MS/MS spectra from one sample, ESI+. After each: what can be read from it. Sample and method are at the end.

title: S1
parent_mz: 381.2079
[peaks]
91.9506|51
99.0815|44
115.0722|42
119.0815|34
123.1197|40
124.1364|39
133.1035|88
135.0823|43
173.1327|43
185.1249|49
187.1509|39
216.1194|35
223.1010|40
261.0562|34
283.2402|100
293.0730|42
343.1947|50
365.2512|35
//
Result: By mass alone: 173.1327 C13H17+, 99.0815 C6H11O+. Retention time: 4.4 min.

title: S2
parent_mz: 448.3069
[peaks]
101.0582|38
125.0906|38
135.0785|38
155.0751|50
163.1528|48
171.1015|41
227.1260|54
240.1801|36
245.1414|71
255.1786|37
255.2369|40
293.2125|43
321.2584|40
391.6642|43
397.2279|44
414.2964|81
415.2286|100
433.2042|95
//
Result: Ion formula probably C26H42NO5+. Another ion of the same compound would help confirm this. Some main peaks are unassigned, so the spectrum may be mixed. Retention time: 4.4 min.

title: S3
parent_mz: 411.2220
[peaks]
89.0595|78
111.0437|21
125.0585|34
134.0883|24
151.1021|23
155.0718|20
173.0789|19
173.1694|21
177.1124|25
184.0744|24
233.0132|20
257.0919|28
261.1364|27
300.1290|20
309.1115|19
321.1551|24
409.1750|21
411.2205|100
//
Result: By mass alone: 89.0595 C4H9O2+. Possible markers: 89.0595 (polyethylene glycol unit). Retention time: 2.5 min.

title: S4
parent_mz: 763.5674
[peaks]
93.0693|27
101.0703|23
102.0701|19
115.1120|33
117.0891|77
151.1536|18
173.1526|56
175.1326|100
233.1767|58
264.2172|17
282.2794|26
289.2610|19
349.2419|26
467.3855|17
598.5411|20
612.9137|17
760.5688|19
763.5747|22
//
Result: By mass alone: 101.0703 C4H9N2O+. Retention time: 9.0 min.

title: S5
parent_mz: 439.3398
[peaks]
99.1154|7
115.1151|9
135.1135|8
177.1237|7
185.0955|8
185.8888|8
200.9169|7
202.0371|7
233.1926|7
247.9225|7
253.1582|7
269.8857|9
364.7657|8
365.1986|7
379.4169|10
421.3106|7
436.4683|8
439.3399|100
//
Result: By mass alone: 99.1154 C7H15+. Retention time: 8.6 min.

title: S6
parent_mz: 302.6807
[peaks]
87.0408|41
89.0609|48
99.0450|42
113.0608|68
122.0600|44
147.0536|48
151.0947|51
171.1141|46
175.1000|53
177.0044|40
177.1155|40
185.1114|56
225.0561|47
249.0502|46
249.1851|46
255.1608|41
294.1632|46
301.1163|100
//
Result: By mass alone: 99.0450 C5H7O2+, 89.0609 C4H9O2+. Possible markers: 89.0609 (polyethylene glycol unit). Retention time: 2.9 min.

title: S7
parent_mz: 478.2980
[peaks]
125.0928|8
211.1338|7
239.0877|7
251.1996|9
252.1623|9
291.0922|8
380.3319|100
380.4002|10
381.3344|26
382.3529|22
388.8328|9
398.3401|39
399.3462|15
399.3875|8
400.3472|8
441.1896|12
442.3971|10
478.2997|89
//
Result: Losses from the precursor: SO3 to 398.3401. Ranked ion formulas (unconfirmed): C27H44NO4S+ 0.12. Retention time: 4.0 min.

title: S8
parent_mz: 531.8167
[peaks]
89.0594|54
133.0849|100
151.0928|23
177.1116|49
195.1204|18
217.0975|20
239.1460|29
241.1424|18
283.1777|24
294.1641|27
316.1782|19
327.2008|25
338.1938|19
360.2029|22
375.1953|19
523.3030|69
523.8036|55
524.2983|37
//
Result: By mass alone: 89.0594 C4H9O2+. Possible markers: 89.0594 (polyethylene glycol unit). Retention time: 3.3 min.

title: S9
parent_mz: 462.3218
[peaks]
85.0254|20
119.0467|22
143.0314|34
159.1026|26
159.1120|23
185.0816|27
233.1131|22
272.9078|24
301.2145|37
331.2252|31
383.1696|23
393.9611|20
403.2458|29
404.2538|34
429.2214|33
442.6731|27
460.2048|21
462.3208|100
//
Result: Losses from the precursor: C3H9N to 403.2458. Retention time: 5.3 min.

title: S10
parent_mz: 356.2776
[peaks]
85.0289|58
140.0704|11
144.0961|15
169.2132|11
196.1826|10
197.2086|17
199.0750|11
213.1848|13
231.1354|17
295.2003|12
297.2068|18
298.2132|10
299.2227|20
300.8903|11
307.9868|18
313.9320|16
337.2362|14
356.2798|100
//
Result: Ion formula probably C20H38NO4+. This scan alone may not settle the call. Retention time: 5.3 min.

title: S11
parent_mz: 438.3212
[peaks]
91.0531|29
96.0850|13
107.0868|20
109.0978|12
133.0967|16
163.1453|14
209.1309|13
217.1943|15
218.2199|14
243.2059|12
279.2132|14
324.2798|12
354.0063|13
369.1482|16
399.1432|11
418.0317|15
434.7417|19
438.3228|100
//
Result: Ion formula probably C25H44NO5+. Retention time: 5.7 min.

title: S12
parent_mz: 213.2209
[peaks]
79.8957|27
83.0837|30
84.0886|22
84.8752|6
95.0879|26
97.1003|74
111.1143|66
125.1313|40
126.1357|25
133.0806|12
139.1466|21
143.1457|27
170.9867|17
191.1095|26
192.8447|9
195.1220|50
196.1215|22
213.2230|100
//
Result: Ion formula probably C14H29O+. Some main peaks are unassigned, so the spectrum may be mixed. Retention time: 6.2 min.

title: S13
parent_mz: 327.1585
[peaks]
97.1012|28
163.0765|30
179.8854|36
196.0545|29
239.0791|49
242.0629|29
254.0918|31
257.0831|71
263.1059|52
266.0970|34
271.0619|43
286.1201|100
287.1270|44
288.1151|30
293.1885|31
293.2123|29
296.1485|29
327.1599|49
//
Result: Likely formula C20H22O4 ([M+H]+, ion C20H23O4+). Some main peaks are unassigned, so the spectrum may be mixed. Retention time: 5.9 min.

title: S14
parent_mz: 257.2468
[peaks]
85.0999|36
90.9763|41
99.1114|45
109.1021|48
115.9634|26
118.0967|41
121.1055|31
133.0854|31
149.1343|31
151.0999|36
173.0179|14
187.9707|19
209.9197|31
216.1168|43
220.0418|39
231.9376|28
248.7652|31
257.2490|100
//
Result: Ion formula probably C16H33O2+. Some main peaks are unassigned, so the spectrum may be mixed. Retention time: 9.3 min.

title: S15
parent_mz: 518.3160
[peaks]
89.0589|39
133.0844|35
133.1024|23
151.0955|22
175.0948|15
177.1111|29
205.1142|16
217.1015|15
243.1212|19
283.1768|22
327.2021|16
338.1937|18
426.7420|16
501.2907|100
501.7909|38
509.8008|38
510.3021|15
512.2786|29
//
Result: Losses from the precursor: NH3 to 501.2907. By mass alone: 89.0589 C4H9O2+. Possible markers: 89.0589 (polyethylene glycol unit). Retention time: 3.2 min.

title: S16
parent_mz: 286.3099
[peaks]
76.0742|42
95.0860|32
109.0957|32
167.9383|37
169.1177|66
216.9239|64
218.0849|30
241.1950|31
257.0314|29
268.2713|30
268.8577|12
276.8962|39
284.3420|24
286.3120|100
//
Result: By mass alone: 76.0742 C3H10NO+. Retention time: 6.4 min.

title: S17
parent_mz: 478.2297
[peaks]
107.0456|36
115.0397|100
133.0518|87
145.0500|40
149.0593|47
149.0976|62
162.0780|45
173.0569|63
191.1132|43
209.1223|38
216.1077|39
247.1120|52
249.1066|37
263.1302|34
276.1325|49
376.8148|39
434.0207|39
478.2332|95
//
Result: Ion formula C21H36NO11+; adduct and structure open. This scan alone may not settle the call. Retention time: 2.6 min.

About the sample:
Species: Homo sapiens
Mass spectrometer: maXis
Clinical group: healthy
Treatment: personal products resumed
Method: C18 positive ESI, maXis Q-TOF
Time: week 8
Material: skin swab, Armpit
Title: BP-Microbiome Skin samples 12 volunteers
